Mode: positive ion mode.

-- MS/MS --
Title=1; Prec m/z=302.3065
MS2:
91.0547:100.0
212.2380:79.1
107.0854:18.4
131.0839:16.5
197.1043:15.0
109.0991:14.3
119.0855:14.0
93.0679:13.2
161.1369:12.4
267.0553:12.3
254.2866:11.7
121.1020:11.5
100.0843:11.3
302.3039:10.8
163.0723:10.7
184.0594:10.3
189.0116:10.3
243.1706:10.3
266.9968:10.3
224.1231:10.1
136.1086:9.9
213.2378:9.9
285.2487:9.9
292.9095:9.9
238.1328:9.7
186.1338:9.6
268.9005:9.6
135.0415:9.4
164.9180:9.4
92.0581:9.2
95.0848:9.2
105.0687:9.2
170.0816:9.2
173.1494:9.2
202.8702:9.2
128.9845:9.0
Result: Fragments with one fitting formula: 95.0848 C7H11+, 91.0547 C7H7+. Commonly read as 91.0547 (benzyl or tropylium), though other structures fit. Candidate ion formulas, none certain: C18H40NO2+, score 0.30. RT = 379 s

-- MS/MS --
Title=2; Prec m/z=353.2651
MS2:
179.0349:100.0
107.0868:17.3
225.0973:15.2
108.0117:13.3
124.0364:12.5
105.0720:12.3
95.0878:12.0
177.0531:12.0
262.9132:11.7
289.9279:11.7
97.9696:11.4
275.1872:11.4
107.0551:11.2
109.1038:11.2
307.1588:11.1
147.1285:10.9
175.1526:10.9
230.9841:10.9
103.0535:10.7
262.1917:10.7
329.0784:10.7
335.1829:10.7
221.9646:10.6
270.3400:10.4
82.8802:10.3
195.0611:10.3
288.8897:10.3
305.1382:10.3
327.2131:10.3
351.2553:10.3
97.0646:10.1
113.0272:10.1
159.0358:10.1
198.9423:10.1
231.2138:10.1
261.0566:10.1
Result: Fragments with one fitting formula: 103.0535 C8H7+. RT = 380 s

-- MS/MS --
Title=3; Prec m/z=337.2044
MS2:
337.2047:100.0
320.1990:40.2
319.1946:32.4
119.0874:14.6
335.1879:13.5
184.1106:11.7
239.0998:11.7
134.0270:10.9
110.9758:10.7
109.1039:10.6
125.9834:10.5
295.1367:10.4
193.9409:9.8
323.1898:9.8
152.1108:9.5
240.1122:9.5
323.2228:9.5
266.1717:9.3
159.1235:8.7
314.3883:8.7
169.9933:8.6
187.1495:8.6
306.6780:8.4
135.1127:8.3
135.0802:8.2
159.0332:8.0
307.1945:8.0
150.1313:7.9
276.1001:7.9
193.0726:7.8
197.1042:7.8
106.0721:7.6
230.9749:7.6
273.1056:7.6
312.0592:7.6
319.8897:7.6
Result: Neutral losses: H2O to 319.1946, CH2O to 307.1945. Fragments with one fitting formula: 159.1235 C6H15N4O+, 135.1127 C5H15N2O2+. RT = 404 s

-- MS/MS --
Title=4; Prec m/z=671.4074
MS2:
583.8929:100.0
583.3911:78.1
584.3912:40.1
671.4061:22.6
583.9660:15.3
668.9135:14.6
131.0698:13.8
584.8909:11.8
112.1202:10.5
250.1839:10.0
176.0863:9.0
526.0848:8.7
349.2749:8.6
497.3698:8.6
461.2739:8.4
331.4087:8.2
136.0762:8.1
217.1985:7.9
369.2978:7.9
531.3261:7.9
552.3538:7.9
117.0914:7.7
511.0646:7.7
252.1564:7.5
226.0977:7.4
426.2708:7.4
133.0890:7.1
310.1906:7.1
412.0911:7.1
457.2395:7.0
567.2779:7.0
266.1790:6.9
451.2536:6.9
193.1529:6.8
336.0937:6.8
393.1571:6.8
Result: Fragments with one fitting formula: 136.0762 C8H10NO+, 117.0914 C6H13O2+. RT = 426 s

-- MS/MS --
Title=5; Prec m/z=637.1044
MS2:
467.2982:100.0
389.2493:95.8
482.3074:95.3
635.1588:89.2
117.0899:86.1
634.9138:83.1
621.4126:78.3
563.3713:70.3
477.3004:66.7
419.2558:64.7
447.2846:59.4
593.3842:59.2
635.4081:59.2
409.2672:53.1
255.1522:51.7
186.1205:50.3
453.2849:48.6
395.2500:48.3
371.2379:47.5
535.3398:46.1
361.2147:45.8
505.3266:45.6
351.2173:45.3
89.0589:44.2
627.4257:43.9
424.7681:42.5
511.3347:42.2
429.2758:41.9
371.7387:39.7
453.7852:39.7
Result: Ion formula probably C27H25O18+. Much of the strong signal is not assigned to this ion. RT = 604 s

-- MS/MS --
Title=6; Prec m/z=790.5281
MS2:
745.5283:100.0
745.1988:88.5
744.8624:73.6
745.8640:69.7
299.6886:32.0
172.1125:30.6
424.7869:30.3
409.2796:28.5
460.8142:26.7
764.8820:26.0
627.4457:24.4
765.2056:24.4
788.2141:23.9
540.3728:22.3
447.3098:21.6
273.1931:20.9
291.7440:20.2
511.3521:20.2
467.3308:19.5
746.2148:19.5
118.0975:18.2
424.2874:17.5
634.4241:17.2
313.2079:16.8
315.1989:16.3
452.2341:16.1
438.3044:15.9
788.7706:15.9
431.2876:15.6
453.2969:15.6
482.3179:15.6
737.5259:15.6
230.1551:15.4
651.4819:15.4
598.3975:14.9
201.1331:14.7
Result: Fragments with one fitting formula: 172.1125 C12H14N+, 118.0975 C4H12N3O+. RT = 719 s

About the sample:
Organism or sample type: Mus musculus
Mass spectrometer: maXis
Time: day of treatment: d5
Material: feces
Treatment stage: Treatment
Treatment: GOS in drinking water
Method: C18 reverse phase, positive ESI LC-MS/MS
